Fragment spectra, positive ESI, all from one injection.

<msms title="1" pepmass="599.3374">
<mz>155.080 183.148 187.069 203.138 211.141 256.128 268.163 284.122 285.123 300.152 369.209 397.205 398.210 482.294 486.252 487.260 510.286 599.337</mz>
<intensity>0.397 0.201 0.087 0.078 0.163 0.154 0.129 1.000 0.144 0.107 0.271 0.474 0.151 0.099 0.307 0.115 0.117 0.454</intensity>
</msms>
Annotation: C27H47N6O9+; most likely C27H46N6O9 as [M+H]+. No structure assigned. Confidence 0.79. RT 2.6 min.
Peak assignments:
599.337: C27H47N6O9+ (precursor)
487.260: C23H39N2O9+ (C4H8N4 lost)
486.252: C21H36N5O8+ (C6H11NO lost)
482.294: C23H40N5O6+ (C4H7NO3 lost)
397.205: C18H29N4O6+
284.122: C12H18N3O5+
256.128: C11H18N3O4+
211.141: C9H17N5O+•
203.138: C9H19N2O3+
183.148: C10H19N2O+

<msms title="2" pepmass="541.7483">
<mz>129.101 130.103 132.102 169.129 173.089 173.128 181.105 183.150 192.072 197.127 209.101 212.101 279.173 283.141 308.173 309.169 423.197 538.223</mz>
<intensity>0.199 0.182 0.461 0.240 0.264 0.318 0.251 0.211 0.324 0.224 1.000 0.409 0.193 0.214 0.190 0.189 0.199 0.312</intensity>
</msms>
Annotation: Low-mass fragments fit 132.102 C6H14NO2+. RT 2.6 min.

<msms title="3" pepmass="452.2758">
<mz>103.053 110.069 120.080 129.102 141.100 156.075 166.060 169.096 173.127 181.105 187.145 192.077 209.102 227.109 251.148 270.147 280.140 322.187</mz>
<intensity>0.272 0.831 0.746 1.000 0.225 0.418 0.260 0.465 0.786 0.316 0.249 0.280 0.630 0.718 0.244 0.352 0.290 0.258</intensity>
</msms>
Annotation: Ion formula probably C21H43NO7P+. The call may need more than this one scan. Much of the strong signal is not assigned to this ion. RT 2.6 min.

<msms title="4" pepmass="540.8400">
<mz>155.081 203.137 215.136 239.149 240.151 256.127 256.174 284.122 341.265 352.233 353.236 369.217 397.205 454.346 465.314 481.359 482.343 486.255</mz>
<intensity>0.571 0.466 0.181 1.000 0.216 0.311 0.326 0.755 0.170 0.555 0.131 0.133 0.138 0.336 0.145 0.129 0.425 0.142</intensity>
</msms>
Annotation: No annotation. RT 2.9 min.

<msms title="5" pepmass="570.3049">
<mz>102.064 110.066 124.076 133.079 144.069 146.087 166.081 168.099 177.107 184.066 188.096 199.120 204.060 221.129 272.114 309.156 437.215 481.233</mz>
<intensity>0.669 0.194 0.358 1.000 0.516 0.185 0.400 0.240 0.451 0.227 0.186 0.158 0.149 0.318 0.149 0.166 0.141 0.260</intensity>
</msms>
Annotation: Low-mass fragments fit 124.076 C7H10NO+. RT 3.0 min.

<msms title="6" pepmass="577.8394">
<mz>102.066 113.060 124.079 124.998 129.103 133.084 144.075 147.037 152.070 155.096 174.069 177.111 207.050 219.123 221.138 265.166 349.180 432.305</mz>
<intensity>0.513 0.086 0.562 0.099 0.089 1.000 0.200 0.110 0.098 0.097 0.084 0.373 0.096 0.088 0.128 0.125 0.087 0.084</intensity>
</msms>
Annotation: Low-mass fragments fit 144.075 C5H10N3O2+, 113.060 C6H9O2+. RT 3.1 min.

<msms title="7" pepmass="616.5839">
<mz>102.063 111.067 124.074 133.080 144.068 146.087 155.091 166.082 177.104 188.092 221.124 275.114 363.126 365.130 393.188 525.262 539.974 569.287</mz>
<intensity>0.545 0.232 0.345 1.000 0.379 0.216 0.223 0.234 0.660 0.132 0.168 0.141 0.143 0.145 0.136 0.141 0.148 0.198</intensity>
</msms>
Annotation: Low-mass fragments fit 155.091 C6H11N4O+. RT 3.2 min.

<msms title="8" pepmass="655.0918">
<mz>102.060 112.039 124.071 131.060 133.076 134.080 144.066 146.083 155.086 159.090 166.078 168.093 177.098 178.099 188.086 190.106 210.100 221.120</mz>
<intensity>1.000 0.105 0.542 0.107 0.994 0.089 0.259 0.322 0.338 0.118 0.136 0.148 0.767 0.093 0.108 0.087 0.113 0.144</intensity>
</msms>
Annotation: Low-mass fragments fit 159.090 C10H11N2+, 144.066 C6H10NO3+, 112.039 C5H6NO2+. RT 3.2 min.

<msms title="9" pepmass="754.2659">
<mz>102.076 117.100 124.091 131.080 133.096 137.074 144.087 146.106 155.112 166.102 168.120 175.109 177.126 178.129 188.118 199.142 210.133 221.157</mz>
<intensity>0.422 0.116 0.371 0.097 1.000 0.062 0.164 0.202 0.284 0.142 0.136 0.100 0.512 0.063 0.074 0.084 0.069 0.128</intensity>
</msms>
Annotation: Low-mass fragments fit 133.096 C5H13N2O2+, 131.080 C5H11N2O2+. RT 3.3 min.

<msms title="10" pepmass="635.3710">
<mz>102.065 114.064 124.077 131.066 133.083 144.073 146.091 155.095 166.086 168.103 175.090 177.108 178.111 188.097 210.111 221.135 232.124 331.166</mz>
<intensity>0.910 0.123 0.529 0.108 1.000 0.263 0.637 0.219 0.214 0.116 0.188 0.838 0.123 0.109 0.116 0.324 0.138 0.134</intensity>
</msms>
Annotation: Low-mass fragments fit 146.091 C5H12N3O2+, 102.065 C3H8N3O+. RT 3.5 min.

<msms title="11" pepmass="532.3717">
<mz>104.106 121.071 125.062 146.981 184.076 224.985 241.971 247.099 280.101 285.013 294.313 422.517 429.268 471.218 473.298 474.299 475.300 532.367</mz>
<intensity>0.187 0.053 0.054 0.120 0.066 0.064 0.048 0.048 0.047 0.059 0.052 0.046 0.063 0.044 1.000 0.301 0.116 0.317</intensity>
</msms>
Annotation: Tentatively the lipid LPC O-18:0 (C26H56NO6P, [M+Na]+). Confidence 0.59. RT 7.0 min.
Peak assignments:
532.367: C26H56NNaO6P+ (precursor)
473.298: C23H47NaO6P+ (C3H9N lost)
294.313: C20H40N+
146.981: C2H5NaO4P+
104.106: C5H14NO+

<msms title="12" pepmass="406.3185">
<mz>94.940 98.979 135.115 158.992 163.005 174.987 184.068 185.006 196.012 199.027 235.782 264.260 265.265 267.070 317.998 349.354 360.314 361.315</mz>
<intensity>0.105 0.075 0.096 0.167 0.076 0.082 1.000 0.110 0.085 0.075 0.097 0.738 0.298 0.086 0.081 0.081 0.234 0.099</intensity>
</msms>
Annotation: Neutral losses: CH2O2 to 360.314. RT 9.5 min.

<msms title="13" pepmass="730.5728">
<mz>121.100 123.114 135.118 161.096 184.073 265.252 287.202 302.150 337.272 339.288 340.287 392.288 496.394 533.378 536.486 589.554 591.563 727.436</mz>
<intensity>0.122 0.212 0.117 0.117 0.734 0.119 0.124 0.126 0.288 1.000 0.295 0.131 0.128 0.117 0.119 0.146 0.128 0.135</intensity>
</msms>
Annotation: Ion formula probably C41H81NO7P+. Likely class: Glycerophospholipids. Confidence 0.80. RT 9.9 min.
Peak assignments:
589.554: C39H73O3+ (C2H8NO4P lost)
339.288: C21H39O3+
337.272: C21H37O3+
302.150: C14H25NO4P+
265.252: C18H33O+
161.096: C11H13O+
121.100: C9H13+

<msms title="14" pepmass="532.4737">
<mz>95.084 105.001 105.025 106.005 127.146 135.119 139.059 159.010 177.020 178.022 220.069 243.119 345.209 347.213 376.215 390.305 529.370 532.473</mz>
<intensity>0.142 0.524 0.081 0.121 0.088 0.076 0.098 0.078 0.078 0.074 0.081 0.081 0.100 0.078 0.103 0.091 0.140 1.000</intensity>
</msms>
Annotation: Low-mass fragments fit 127.146 C9H19+. RT 12.3 min.

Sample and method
Sample origin: Homo sapiens
MS platform: maXis
Method: organic extract, maXis
Material: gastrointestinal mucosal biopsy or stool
Title: Human dataset
Repository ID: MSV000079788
